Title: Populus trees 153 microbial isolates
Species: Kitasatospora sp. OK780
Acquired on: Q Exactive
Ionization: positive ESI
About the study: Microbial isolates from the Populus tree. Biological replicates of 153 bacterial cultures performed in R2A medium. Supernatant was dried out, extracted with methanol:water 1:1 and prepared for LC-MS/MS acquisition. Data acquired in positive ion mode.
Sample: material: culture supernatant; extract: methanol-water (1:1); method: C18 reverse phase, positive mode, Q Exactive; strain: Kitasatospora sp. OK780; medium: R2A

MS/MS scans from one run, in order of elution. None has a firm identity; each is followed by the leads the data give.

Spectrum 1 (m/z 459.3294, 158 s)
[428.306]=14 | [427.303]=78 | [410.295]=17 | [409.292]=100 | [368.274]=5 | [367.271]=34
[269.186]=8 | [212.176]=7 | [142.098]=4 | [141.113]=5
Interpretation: Neutral losses: CH4O to 427.303. Small ions: 141.113 C6H13N4+. Tentative formulas, best first: C21H43N6O5+ 0.28. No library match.

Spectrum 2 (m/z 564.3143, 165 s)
[564.315]=100 "C26H42N7O7+ (precursor)" | [521.327]=18 | [520.324]=84 "C25H42N7O5+ (loss of CO2)" | [476.335]=6 "C24H42N7O3+ (loss of C2O4)" | [461.276]=5 "C24H37N4O5+ (loss of C2H5N3O2)" | [392.193]=8 "C18H26N5O5+ (loss of C8H16N2O2)"
[375.166]=3 "C18H23N4O5+ (loss of C8H19N3O2)" | [348.203]=16 | [331.177]=11 | [279.109]=21 "C12H15N4O4+" | [237.087]=4 "C11H13N2O4+" | [236.123]=3
[235.119]=49 "C11H15N4O2+" | [218.093]=9 "C11H12N3O2+" | [193.097]=18 "C10H13N2O2+"
Interpretation: Ion formula probably C26H42N7O7+.

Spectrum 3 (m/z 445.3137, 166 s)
[445.312]=6 "C20H41N6O5+ (precursor)" | [428.306]=13 | [427.303]=84 "C20H39N6O4+ (loss of H2O)" | [410.296]=17 | [409.293]=100 "C20H37N6O3+ (loss of 2 H2O)" | [368.274]=5
[367.271]=37 "C19H35N4O3+ (loss of CH6N2O2)" | [269.186]=8 "C14H25N2O3+ (loss of C6H16N4O2)" | [212.176]=8 "C11H22N3O+" | [142.098]=4 "C6H12N3O+" | [141.114]=5 "C6H13N4+"
Interpretation: Ion formula probably C20H41N6O5+. Another ion of the same compound would help confirm this.

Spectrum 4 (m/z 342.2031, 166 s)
[245.186]=8 "C12H25N2O3+ (loss of C4H3NO2)" | [211.144]=29 "C11H19N2O2+ (loss of C5H9NO3)" | [211.108]=8 "C10H15N2O3+ (loss of C6H13NO2)" | [197.129]=27 "C10H17N2O2+ (loss of C6H11NO3)" | [184.117]=4 | [183.149]=80 "C10H19N2O+ (loss of C6H9NO4)"
[183.113]=74 "C9H15N2O2+ (loss of C7H13NO3)" | [132.102]=100 "C6H14NO2+" | [129.066]=4 "C5H9N2O2+" | [118.086]=29 "C5H12NO2+"
Interpretation: C16H28N3O5+; most likely C16H27N3O5 as [M+H]+. No structure assigned.

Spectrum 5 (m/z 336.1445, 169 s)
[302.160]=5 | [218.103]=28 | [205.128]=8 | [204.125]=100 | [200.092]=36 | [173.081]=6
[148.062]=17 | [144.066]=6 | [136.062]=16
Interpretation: Small ions: 148.062 C6H6N5+, 144.066 C6H10NO3+, 136.062 C5H6N5+. Commonly read as 136.062 (protonated adenine), though other structures fit. Formula: undetermined. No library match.

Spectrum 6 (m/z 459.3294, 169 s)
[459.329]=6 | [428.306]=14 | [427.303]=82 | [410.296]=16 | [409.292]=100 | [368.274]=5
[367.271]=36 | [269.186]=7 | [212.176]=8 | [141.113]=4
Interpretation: Neutral losses: CH4O to 427.303. Formula: undetermined. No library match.

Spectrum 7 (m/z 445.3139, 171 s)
[445.314]=5 "C20H41N6O5+ (precursor)" | [428.306]=12 | [427.303]=81 "C20H39N6O4+ (loss of H2O)" | [410.296]=16 | [409.293]=100 "C20H37N6O3+ (loss of 2 H2O)" | [399.177]=5
[381.166]=10 | [368.274]=6 | [367.271]=37 "C19H35N4O3+ (loss of CH6N2O2)" | [285.145]=5 "C13H21N2O5+ (loss of C7H20N4)" | [269.186]=8 "C14H25N2O3+ (loss of C6H16N4O2)" | [268.118]=4
[212.176]=8 "C11H22N3O+" | [212.092]=5 "C10H14NO4+" | [142.098]=4 "C6H12N3O+" | [141.113]=4 "C6H13N4+"
Interpretation: Ion formula probably C20H41N6O5+. Another ion of the same compound would help confirm this.

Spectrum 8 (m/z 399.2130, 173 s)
[337.148]=14 | [336.144]=100 "C17H22NO6+ (loss of C2H9NO)" | [318.134]=6 "C17H20NO5+ (loss of C2H11NO2)" | [262.108]=5 | [244.097]=6 | [234.113]=13 "C13H16NO3+ (loss of C6H15NO4)"
[229.155]=9 "C11H21N2O3+ (loss of C8H10O4)" | [222.113]=6 "C12H16NO3+ (loss of C7H15NO4)" | [218.102]=5 "C9H16NO5+ (loss of C10H15NO2)" | [216.102]=11 "C13H14NO2+ (loss of C6H17NO5)" | [212.092]=35 "C10H14NO4+ (loss of C9H17NO3)" | [189.076]=6 "C8H13O5+"
[184.097]=6 "C9H14NO3+" | [120.081]=33 "C8H10N+"
Interpretation: C19H31N2O7+; most likely C19H30N2O7 as [M+H]+. No structure assigned. This scan alone may not settle the call.

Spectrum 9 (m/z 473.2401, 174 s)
[473.241]=8 "C24H33N4O6+ (precursor)" | [360.108]=15 "C16H16N4O6+•" | [342.097]=8 "C18H16NO6+ (loss of C6H17N3)" | [326.187]=17 "C19H24N3O2+ (loss of C5H9NO4)" | [309.160]=8 "C19H21N2O2+ (loss of C5H12N2O4)" | [299.124]=15 "C13H19N2O6+ (loss of C11H14N2)"
[298.192]=68 "C18H24N3O+ (loss of C6H9NO5)" | [298.108]=10 "C17H16NO4+ (loss of C7H17N3O2)" | [271.129]=14 "C12H19N2O5+" | [261.145]=9 "C11H21N2O5+" | [253.118]=18 "C12H17N2O4+" | [243.134]=8 "C11H19N2O4+"
[213.104]=8 | [213.094]=10 | [212.092]=50 "C10H14NO4+" | [196.076]=29 "C13H10NO+" | [185.107]=58 "C12H13N2+" | [174.091]=9 "C11H12NO+"
[158.097]=100 "C11H12N+" | [156.081]=9 "C11H10N+" | [148.061]=19 "C5H10NO4+" | [141.102]=11 "C7H13N2O+"
Interpretation: C24H33N4O6+; most likely C24H32N4O6 as [M+H]+. No structure assigned.

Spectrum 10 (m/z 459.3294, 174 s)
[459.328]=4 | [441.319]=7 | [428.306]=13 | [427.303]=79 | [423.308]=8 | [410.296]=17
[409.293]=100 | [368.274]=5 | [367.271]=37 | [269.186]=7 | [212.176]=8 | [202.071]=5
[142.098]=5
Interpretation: Neutral losses: CH4O to 427.303. Formula: undetermined. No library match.

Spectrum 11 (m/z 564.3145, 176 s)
[564.315]=100 "C26H42N7O7+ (precursor)" | [521.328]=11 | [520.324]=55 "C25H42N7O5+ (loss of CO2)" | [477.338]=4 | [476.335]=17 "C24H42N7O3+ (loss of C2O4)" | [461.276]=3 "C24H37N4O5+ (loss of C2H5N3O2)"
[459.309]=3 "C24H39N6O3+ (loss of C2H3NO4)" | [392.193]=8 "C18H26N5O5+ (loss of C8H16N2O2)" | [375.166]=3 "C18H23N4O5+ (loss of C8H19N3O2)" | [348.203]=9 "C17H26N5O3+" | [331.177]=7 | [304.214]=8 "C16H26N5O+"
[293.148]=3 | [279.109]=14 "C12H15N4O4+" | [237.088]=3 | [236.123]=2 | [235.119]=30 "C11H15N4O2+" | [218.093]=6 "C11H12N3O2+"
[193.097]=11 "C10H13N2O2+" | [191.129]=9 "C10H15N4+" | [156.113]=3 "C7H14N3O+" | [128.107]=3 "C7H14NO+"
Interpretation: Ion formula probably C26H42N7O7+.

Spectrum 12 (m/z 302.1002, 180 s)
[302.100]=100 "C14H17NNaO5+ (precursor)" | [284.138]=2 | [221.012]=4 | [188.068]=54 "C9H11NNaO2+ (loss of C5H6O3)" | [182.118]=2 "C10H16NO2+ (loss of C4HNaO3)" | [155.032]=24 "C5H8NaO4+ (loss of C9H9NO)"
[142.063]=7 "C8H9NNa+ (loss of C6H8O5)" | [137.021]=3 "C5H6NaO3+ (loss of C9H11NO2)" | [123.080]=2 "C8H11O+ (loss of C6H6NNaO4)"
Interpretation: [M+Na]+ of C14H17NO5; a weak lead is 5-[[(1S)-1-carboxy-2-phenylethyl]amino]-5-oxopentanoic acid, O=C(O)CCCC(=O)NC(Cc1ccccc1)C(=O)O or something close to it. Class: Carboxylic acids and derivatives.

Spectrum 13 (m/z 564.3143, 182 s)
[564.314]=100 "C26H42N7O7+ (precursor)" | [521.328]=13 | [520.324]=68 "C25H42N7O5+ (loss of CO2)" | [477.337]=4 | [476.335]=25 "C24H42N7O3+ (loss of C2O4)" | [392.193]=9 "C18H26N5O5+ (loss of C8H16N2O2)"
[375.166]=4 "C18H23N4O5+ (loss of C8H19N3O2)" | [348.203]=11 | [331.177]=9 "C17H23N4O3+" | [304.213]=10 "C16H26N5O+" | [279.109]=16 "C12H15N4O4+" | [235.119]=31 "C11H15N4O2+"
[218.093]=7 "C11H12N3O2+" | [193.097]=11 "C10H13N2O2+" | [191.129]=11 "C10H15N4+" | [156.113]=3 "C7H14N3O+"
Interpretation: Ion formula probably C26H42N7O7+.

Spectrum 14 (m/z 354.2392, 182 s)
[354.239]=27 "C18H32N3O4+ (precursor)" | [336.145]=9 | [257.186]=38 "C13H25N2O3+ (loss of C5H7NO)" | [244.097]=5 | [224.148]=7 | [223.144]=89 "C12H19N2O2+ (loss of C6H13NO2)"
[216.102]=14 | [210.076]=6 "C10H12NO4+ (loss of C8H20N2)" | [201.123]=11 "C9H17N2O3+ (loss of C9H15NO)" | [196.153]=5 | [195.149]=69 "C11H19N2O+ (loss of C7H13NO3)" | [168.158]=6
[167.154]=100 "C10H19N2+ (loss of C8H13NO4)" | [120.081]=18 "C8H10N+"
Interpretation: C18H32N3O4+; most likely C18H31N3O4 as [M+H]+. No structure assigned.

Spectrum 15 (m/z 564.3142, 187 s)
[564.314]=100 "C26H42N7O7+ (precursor)" | [521.328]=13 | [520.324]=67 "C25H42N7O5+ (loss of CO2)" | [476.334]=13 "C24H42N7O3+ (loss of C2O4)" | [461.277]=3 "C24H37N4O5+ (loss of C2H5N3O2)" | [392.193]=8 "C18H26N5O5+ (loss of C8H16N2O2)"
[375.167]=3 "C18H23N4O5+ (loss of C8H19N3O2)" | [348.203]=13 "C17H26N5O3+" | [331.177]=10 "C17H23N4O3+" | [304.213]=6 "C16H26N5O+" | [279.109]=15 "C12H15N4O4+" | [237.087]=4 "C11H13N2O4+"
[235.119]=31 "C11H15N4O2+" | [218.092]=6 "C11H12N3O2+" | [193.097]=16 "C10H13N2O2+" | [191.129]=6 "C10H15N4+" | [156.113]=3 "C7H14N3O+"
Interpretation: Ion formula probably C26H42N7O7+.

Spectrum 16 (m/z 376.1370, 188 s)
[376.137]=100 "C17H23NNaO7+ (precursor)" | [263.109]=6 | [262.105]=82 "C12H17NNaO4+ (loss of C5H6O3)" | [229.068]=6 "C8H14NaO6+ (loss of C9H9NO)" | [183.113]=32 | [166.086]=73 "C9H12NO2+"
[120.081]=64 "C8H10N+"
Interpretation: C17H23NNaO7+; most likely C17H23NO7 as [M+Na]+. No structure assigned. Class: Carboxylic acids and derivatives. This scan alone may not settle the call.

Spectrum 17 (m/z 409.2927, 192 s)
[409.293]=100 "C20H37N6O3+ (precursor)" | [392.230]=12 | [368.274]=4 | [367.271]=18 "C19H35N4O3+ (loss of CH2N2)" | [279.145]=19 "C13H19N4O3+ (loss of C7H18N2)" | [269.186]=9 "C14H25N2O3+ (loss of C6H12N4)"
[269.162]=3 "C12H21N4O3+ (loss of C8H16N2)" | [261.135]=4 | [251.150]=7 "C12H19N4O2+ (loss of C8H18N2O)" | [234.113]=3 "C13H16NO3+ (loss of C7H21N5)" | [226.071]=3 | [212.176]=11 "C11H22N3O+ (loss of C9H15N3O2)"
[200.107]=3 "C13H14NO+" | [198.076]=4 | [195.149]=4 "C11H19N2O+" | [166.086]=5 "C9H12NO2+" | [141.113]=11 "C6H13N4+" | [129.102]=3 "C6H13N2O+"
[128.107]=3 "C7H14NO+" | [120.081]=14 "C8H10N+" | [110.071]=10 "C5H8N3+" | [102.055]=2 "C4H8NO2+"
Interpretation: Composition C20H37N6O3+; not identified further. Class: Carboxylic acids and derivatives. This scan alone may not settle the call.
Possible structures for C20H38N6O4 [M+H-H2O]+ (probability): leupeptin, CC(=O)NC(CC(C)C)C(=O)NC(CC(C)C)C(=O)NC(C=O)CCCNC(=N)N (23%) | not listed (77%)

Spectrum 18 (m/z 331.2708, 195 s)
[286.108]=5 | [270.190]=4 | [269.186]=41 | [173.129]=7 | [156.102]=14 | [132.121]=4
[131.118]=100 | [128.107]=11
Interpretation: Small ions: 173.129 C8H17N2O2+, 156.102 C8H14NO2+, 131.118 C6H15N2O+, 128.107 C7H14NO+. Tentative formulas, best first: C16H35N4O3+ 0.23. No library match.

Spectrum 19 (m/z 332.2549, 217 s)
[156.102]=42 "C8H14NO2+ (loss of C8H20N2O2)" | [132.102]=100 "C6H14NO2+" | [128.107]=53 "C7H14NO+"
Interpretation: C16H34N3O4+; most likely C16H30N2O4 as [M+NH4]+. No structure assigned. Class: Carboxylic acids and derivatives.

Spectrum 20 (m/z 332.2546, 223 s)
[234.149]=4 | [156.102]=47 "C8H14NO2+ (loss of C8H20N2O2)" | [132.102]=100 "C6H14NO2+" | [128.107]=62 "C7H14NO+"
Interpretation: C16H34N3O4+; most likely C16H30N2O4 as [M+NH4]+. No structure assigned. Class: Carboxylic acids and derivatives.

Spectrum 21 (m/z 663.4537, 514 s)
[607.392]=12 "C38H56O4P+ (loss of C4H8)" | [552.331]=11 | [551.329]=52 "C34H48O4P+ (loss of C8H16)" | [496.270]=18 | [495.266]=100 "C30H40O4P+ (loss of C12H24)" | [439.204]=14 "C26H32O4P+"
Interpretation: [M+H]+ of C42H63O4P, probably Tris(2,4-di-tert-butylphenyl)phosphate, CC(C)(C)c1ccc(OP(=O)(Oc2ccc(C(C)(C)C)cc2C(C)(C)C)Oc2ccc(C(C)(C)C)cc2C(C)(C)C)c(C(C)(C)C)c1. Class: Organic phosphoric acids and derivatives.
Possible structures for C42H63O4P [M+H]+ (probability): Tris(2,4-di-tert-butylphenyl)phosphate, CC(C)(C)c1ccc(OP(=O)(Oc2ccc(C(C)(C)C)cc2C(C)(C)C)Oc2ccc(C(C)(C)C)cc2C(C)(C)C)c(C(C)(C)C)c1 (83%) | not listed (17%)

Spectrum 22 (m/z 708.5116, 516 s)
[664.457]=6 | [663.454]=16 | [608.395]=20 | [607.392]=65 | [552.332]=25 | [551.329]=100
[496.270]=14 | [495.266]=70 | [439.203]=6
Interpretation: Neutral losses: C2H7N to 663.454. Tentative formulas, best first: C44H71NO4P+ 0.11. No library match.

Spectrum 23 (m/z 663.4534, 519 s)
[607.391]=14 "C38H56O4P+ (loss of C4H8)" | [552.332]=13 | [551.329]=63 "C34H48O4P+ (loss of C8H16)" | [496.270]=19 | [495.266]=100 "C30H40O4P+ (loss of C12H24)" | [439.203]=13 "C26H32O4P+"
Interpretation: [M+H]+ of C42H63O4P, probably Tris(2,4-di-tert-butylphenyl)phosphate, CC(C)(C)c1ccc(OP(=O)(Oc2ccc(C(C)(C)C)cc2C(C)(C)C)Oc2ccc(C(C)(C)C)cc2C(C)(C)C)c(C(C)(C)C)c1. Class: Organic phosphoric acids and derivatives.
Possible structures for C42H63O4P [M+H]+ (probability): Tris(2,4-di-tert-butylphenyl)phosphate, CC(C)(C)c1ccc(OP(=O)(Oc2ccc(C(C)(C)C)cc2C(C)(C)C)Oc2ccc(C(C)(C)C)cc2C(C)(C)C)c(C(C)(C)C)c1 (83%) | not listed (17%)
